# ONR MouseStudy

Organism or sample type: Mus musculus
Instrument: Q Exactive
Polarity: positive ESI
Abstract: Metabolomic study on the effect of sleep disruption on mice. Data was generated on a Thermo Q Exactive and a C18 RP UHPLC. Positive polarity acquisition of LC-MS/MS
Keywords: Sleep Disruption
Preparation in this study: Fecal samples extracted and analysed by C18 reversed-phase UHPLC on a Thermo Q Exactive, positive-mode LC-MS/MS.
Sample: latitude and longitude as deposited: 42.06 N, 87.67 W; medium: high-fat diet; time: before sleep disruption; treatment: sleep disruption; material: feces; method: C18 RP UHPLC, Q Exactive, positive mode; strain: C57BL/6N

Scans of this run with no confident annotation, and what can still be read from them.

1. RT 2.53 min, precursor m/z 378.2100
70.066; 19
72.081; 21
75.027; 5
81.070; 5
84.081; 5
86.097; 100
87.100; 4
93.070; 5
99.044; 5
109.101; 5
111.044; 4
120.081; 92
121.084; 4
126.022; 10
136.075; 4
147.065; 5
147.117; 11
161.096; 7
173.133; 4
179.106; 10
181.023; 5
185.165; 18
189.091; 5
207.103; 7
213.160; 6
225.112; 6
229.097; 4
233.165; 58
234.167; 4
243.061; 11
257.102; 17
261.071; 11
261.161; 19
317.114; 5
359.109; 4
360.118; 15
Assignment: Fragments with one fitting formula: 147.117 C11H15+, 120.081 C8H10N+, 109.101 C8H13+, 86.097 C5H12N+, 84.081 C5H10N+, 72.081 C4H10N+, 70.066 C4H8N+. Possible markers: 120.081 (phenylalanine immonium), 86.097 (leucine or isoleucine immonium), 70.066 (proline immonium). Formula: undetermined. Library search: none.

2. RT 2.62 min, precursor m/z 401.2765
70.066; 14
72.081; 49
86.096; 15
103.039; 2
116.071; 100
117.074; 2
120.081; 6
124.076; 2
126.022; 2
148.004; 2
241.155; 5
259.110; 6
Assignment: Ion C19H37N4O5+, likely [M+H]+ of C19H36N4O5; structure open. Likely class: Polypeptides. A better scan would help confirm this.
Peak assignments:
m/z 70.066 C4H8N+
m/z 72.081 C4H10N+
m/z 86.096 C5H12N+
m/z 116.071 C5H10NO2+
m/z 120.081 C8H10N+
m/z 241.155 C12H21N2O3+

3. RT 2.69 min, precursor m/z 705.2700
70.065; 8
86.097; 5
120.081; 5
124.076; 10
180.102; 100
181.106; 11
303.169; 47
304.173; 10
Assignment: Fragments with one fitting formula: 86.097 C5H12N+, 70.065 C4H8N+. Formula: undetermined. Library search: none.

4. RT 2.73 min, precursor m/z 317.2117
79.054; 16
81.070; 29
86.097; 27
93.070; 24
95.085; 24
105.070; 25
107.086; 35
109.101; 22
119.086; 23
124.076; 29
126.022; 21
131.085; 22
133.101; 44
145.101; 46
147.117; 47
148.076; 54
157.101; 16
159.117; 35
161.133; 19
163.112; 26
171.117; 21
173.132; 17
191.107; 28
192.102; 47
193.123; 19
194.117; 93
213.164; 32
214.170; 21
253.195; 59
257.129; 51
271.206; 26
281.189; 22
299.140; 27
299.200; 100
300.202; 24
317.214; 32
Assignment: Mass differences fit H2O to 299.200, CH2O2 to 271.206, CH2O2 + H2O to 253.195. Fragments with one fitting formula: 173.132 C13H17+, 171.117 C13H15+, 161.133 C12H17+, 159.117 C12H15+, 157.101 C12H13+, 147.117 C11H15+, 145.101 C11H13+, 133.101 C10H13+, 131.085 C10H11+, 119.086 C9H11+, 109.101 C8H13+, 107.086 C8H11+, 105.070 C8H9+, 95.085 C7H11+, 93.070 C7H9+, 86.097 C5H12N+, 81.070 C6H9+, 79.054 C6H7+. Possible markers: 86.097 (leucine or isoleucine immonium). Formula: undetermined. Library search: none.

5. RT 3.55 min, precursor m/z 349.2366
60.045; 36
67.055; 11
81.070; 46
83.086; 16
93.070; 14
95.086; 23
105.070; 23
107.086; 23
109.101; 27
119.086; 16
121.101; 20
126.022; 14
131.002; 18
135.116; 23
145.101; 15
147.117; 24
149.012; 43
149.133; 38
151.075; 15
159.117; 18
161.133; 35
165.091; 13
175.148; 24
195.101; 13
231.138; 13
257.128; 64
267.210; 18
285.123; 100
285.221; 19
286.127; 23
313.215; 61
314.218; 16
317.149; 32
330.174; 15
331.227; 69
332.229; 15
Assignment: Ion formula probably C21H33O4+. Another ion of the same compound would help confirm this.
Peak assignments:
m/z 67.055 C5H7+
m/z 81.070 C6H9+
m/z 83.086 C6H11+
m/z 93.070 C7H9+
m/z 95.086 C7H11+
m/z 105.070 C8H9+
m/z 107.086 C8H11+
m/z 109.101 C8H13+
m/z 119.086 C9H11+
m/z 121.101 C9H13+
m/z 135.116 C10H15+
m/z 145.101 C11H13+
m/z 147.117 C11H15+
m/z 149.133 C11H17+
m/z 151.075 C9H11O2+
m/z 159.117 C12H15+
m/z 161.133 C12H17+
m/z 165.091 C10H13O2+
m/z 175.148 C13H19+
m/z 195.101 C11H15O3+
m/z 231.138 C15H19O2+
m/z 267.210 C20H27+ (CH6O4 lost)
m/z 285.221 C20H29O+ (CH2O2 + H2O lost)
m/z 313.215 C21H29O2+ (2 H2O lost)
m/z 331.227 C21H31O3+ (H2O lost)

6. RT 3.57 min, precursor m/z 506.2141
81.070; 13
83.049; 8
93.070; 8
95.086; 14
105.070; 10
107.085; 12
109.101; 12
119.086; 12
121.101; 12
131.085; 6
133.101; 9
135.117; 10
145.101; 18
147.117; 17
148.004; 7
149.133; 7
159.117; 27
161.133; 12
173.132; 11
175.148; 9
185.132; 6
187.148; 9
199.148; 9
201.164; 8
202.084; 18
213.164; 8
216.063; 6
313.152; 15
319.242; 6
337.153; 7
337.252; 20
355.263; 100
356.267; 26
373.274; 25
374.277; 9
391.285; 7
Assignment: Fragments with one fitting formula: 173.132 C13H17+, 161.133 C12H17+, 159.117 C12H15+, 149.133 C11H17+, 147.117 C11H15+, 145.101 C11H13+, 135.117 C10H15+, 133.101 C10H13+, 131.085 C10H11+, 121.101 C9H13+, 119.086 C9H11+, 109.101 C8H13+, 107.085 C8H11+, 105.070 C8H9+, 95.086 C7H11+, 93.070 C7H9+, 81.070 C6H9+. Formula: undetermined. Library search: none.

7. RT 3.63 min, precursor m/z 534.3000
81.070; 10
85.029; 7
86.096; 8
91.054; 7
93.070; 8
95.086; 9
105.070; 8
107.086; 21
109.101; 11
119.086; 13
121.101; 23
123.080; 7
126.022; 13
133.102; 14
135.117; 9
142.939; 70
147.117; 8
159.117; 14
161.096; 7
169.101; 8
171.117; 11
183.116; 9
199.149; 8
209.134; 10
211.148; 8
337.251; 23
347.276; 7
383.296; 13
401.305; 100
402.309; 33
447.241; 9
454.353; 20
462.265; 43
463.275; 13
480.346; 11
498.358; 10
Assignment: Fragments with one fitting formula: 171.117 C13H15+, 169.101 C13H13+, 159.117 C12H15+, 147.117 C11H15+, 135.117 C10H15+, 133.102 C10H13+, 121.101 C9H13+, 119.086 C9H11+, 109.101 C8H13+, 107.086 C8H11+, 105.070 C8H9+, 95.086 C7H11+, 93.070 C7H9+, 91.054 C7H7+, 86.096 C5H12N+, 85.029 C4H5O2+, 81.070 C6H9+. Formula: undetermined. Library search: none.

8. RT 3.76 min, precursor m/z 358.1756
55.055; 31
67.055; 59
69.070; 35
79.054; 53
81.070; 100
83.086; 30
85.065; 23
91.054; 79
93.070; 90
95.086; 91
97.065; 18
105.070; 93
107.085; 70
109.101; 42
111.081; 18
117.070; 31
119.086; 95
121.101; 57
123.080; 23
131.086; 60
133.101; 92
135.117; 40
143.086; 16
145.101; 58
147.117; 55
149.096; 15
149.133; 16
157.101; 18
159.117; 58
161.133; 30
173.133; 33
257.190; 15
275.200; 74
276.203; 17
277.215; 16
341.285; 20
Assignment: Ranked ion formulas (unconfirmed): C19H24N3O4+ 0.55. Top candidate: [M+H]+ of C19H23N3O4. If C19H24N3O4+: fragment formulas: 173.133 C13H17+, 161.133 C12H17+, 159.117 C12H15+, 157.101 C12H13+, 149.133 C11H17+, 149.096 C10H13O+, 147.117 C11H15+, 145.101 C11H13+, 143.086 C11H11+, 135.117 C10H15+, 133.101 C10H13+, 131.086 C10H11+, 123.080 C8H11O+, 121.101 C9H13+, 119.086 C9H11+, 117.070 C9H9+, 111.081 C7H11O+, 109.101 C8H13+, 107.085 C8H11+, 105.070 C8H9+, 97.065 C6H9O+, 95.086 C7H11+, 93.070 C7H9+, 91.054 C7H7+, 85.065 C5H9O+, 83.086 C6H11+, 81.070 C6H9+, 79.054 C6H7+, 69.070 C5H9+, 67.055 C5H7+, 55.055 C4H7+. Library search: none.

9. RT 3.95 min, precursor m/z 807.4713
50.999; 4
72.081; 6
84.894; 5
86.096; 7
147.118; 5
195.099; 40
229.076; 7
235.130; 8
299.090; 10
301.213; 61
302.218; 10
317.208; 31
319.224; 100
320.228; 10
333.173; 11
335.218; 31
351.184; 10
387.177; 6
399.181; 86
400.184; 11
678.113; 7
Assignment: Fragments with one fitting formula: 86.096 C5H12N+, 72.081 C4H10N+. Formula: undetermined. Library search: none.

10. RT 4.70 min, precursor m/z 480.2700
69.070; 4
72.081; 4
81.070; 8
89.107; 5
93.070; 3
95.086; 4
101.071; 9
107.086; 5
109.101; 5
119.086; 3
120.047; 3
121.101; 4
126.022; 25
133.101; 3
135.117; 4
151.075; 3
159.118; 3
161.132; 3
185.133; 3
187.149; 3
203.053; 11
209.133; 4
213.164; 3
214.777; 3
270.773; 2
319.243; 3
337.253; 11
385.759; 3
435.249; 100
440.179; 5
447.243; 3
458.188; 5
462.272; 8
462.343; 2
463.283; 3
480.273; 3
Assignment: Mass differences fit CH3NO to 435.249. Fragments with one fitting formula: 101.071 C4H9N2O+, 81.070 C6H9+. Formula: undetermined. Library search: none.

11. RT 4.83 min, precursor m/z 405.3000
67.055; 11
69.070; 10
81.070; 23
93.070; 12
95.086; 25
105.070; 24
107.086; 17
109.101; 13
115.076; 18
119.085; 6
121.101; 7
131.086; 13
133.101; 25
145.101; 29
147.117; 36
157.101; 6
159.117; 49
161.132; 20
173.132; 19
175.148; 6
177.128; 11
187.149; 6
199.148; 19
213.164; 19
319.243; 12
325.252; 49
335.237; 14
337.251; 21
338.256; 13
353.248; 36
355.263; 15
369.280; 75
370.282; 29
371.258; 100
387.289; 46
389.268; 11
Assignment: Ion C25H41O4+, likely [M+H]+ of C25H40O4; structure open. Likely class: Steroids and steroid derivatives.
Peak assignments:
m/z 67.055 C5H7+
m/z 69.070 C5H9+
m/z 81.070 C6H9+
m/z 93.070 C7H9+
m/z 95.086 C7H11+
m/z 105.070 C8H9+
m/z 107.086 C8H11+
m/z 109.101 C8H13+
m/z 115.076 C6H11O2+
m/z 119.085 C9H11+
m/z 121.101 C9H13+
m/z 131.086 C10H11+
m/z 133.101 C10H13+
m/z 145.101 C11H13+
m/z 147.117 C11H15+
m/z 157.101 C12H13+
m/z 159.117 C12H15+
m/z 161.132 C12H17+
m/z 173.132 C13H17+
m/z 175.148 C13H19+
m/z 177.128 C12H17O+
m/z 187.149 C14H19+
m/z 199.148 C15H19+
m/z 213.164 C16H21+
m/z 319.243 C24H31+ (CH10O4 lost)
m/z 325.252 C23H33O+ (C2H8O3 lost)
m/z 335.237 C24H31O+ (CH10O3 lost)
m/z 337.251 C24H33O+ (CH8O3 lost)
m/z 353.248 C24H33O2+ (CH8O2 lost)
m/z 355.263 C24H35O2+ (CH6O2 lost)
m/z 369.280 C25H37O2+ (2 H2O lost)
m/z 371.258 C24H35O3+ (CH6O lost)
m/z 387.289 C25H39O3+ (H2O lost)
m/z 389.268 C24H37O4+ (CH4 lost)
Chance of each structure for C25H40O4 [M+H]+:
7% COC(=O)CCC(C)C1CCC2C3C(O)CC4=CC(O)CCC4(C)C3CCC12C
5% COC(=O)CCC(C)C1CCC2C3CCC4CC(O)CCC4(C)C34OC4CC12C
88% other

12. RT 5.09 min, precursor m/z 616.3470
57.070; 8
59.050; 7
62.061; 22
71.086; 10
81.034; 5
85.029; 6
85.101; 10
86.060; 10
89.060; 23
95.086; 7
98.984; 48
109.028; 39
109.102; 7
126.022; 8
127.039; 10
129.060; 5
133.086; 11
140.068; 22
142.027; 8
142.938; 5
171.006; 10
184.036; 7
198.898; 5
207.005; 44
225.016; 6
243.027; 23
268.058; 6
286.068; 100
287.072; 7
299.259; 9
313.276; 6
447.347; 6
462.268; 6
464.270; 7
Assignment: Ion C27H55NO12P+, likely [M+H]+ of C27H54NO12P; structure open.
Peak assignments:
m/z 57.070 C4H9+
m/z 59.050 C3H7O+
m/z 62.061 C2H8NO+
m/z 71.086 C5H11+
m/z 81.034 C5H5O+
m/z 85.029 C4H5O2+
m/z 85.101 C6H13+
m/z 86.060 C4H8NO+
m/z 89.060 C4H9O2+
m/z 95.086 C7H11+
m/z 98.984 H4O4P+
m/z 109.028 C6H5O2+
m/z 109.102 C8H13+
m/z 127.039 C6H7O3+
m/z 133.086 C6H13O3+
m/z 142.027 C2H9NO4P+
m/z 171.006 C3H8O6P+
m/z 184.036 C4H11NO5P+
m/z 207.005 C6H8O6P+
m/z 225.016 C6H10O7P+
m/z 268.058 C8H15NO7P+
m/z 286.068 C8H17NO8P+
m/z 299.259 C18H35O3+
m/z 313.276 C19H37O3+
m/z 462.268 C22H40NO9+
Chance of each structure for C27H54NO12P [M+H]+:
16% CCCCCCCCCCCCCCCC(=O)OCC(O)COC1OC(COP(=O)(O)OCCN)C(O)C(O)C1O (in silico)
84% other

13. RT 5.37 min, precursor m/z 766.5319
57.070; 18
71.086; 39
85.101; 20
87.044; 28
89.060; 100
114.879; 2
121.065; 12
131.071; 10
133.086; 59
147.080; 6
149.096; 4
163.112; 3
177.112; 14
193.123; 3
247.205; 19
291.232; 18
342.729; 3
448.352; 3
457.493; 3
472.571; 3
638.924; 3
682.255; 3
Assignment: Tentatively CCCCCCCCCc1ccc(OCCOCCOCCOCCOCCOCCOCCOCCOCCOCCOCCOCCO)cc1 or a related isomer (C39H72O13, [M+NH4]+). Likely class: Phenol ethers.
Peak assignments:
m/z 57.070 C4H9+
m/z 71.086 C5H11+
m/z 85.101 C6H13+
m/z 87.044 C4H7O2+
m/z 89.060 C4H9O2+
m/z 121.065 C8H9O+
m/z 131.071 C6H11O3+
m/z 133.086 C6H13O3+
m/z 147.080 C10H11O+
m/z 149.096 C10H13O+
m/z 177.112 C8H17O4+
m/z 247.205 C17H27O+
m/z 291.232 C19H31O2+
Chance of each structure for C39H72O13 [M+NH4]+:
34% CCCCCCCCCc1ccc(OCCOCCOCCOCCOCCOCCOCCOCCOCCOCCOCCOCCO)cc1
10% CCCCCCC(C)(C)c1ccc(OCCOCCOCCOCCOCCOCCOCCOCCOCCOCCOCCOCCO)cc1
6% CCC(C)CCC(CC)c1ccc(OCCOCCOCCOCCOCCOCCOCCOCCOCCOCCOCCOCCO)cc1
3% CCCCC(CCCC)c1ccc(OCCOCCOCCOCCOCCOCCOCCOCCOCCOCCOCCOCCO)cc1
47% other

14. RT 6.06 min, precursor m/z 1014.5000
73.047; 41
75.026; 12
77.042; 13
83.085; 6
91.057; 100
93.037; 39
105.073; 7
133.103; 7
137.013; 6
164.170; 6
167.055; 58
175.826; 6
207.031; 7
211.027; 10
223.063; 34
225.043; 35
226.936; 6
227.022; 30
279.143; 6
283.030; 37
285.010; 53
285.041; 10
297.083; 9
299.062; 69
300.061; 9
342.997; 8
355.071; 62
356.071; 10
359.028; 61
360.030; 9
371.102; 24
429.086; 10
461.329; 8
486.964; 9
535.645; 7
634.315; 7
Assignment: Likely siloxane background ion.

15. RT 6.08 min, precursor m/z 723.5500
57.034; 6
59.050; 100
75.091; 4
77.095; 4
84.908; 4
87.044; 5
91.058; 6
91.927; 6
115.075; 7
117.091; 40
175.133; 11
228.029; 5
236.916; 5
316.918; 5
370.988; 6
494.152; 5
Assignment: Fragments with one fitting formula: 59.050 C3H7O+, 57.034 C3H5O+. Ranked ion formulas (unconfirmed): C41H75N2O8+ 0.18. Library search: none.

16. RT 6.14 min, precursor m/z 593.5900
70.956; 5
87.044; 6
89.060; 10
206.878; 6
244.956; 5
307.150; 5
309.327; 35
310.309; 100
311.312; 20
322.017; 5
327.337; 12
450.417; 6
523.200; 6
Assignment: Fragments with one fitting formula: 89.060 C4H9O2+, 87.044 C4H7O2+. Formula: undetermined. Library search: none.
